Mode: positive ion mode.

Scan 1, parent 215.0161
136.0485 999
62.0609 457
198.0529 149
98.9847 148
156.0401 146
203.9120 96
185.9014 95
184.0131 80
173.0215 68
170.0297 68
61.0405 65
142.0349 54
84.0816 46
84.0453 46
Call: Ion formula probably C6H8NaO7+. A better scan would help confirm this. Some main peaks are unassigned, so the spectrum may be mixed. Eluted at 0.4 min.

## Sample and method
Organism: Mus musculus
Acquired on: Q Exactive Plus
Latitude and longitude as deposited: 35.19 N, 97.44 W
Method: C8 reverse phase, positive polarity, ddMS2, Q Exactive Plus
Material: lung tissue
Health: influenza
Treatment: influenza A virus infection
Extract: methanol-water then dichloromethane-methanol
Dataset: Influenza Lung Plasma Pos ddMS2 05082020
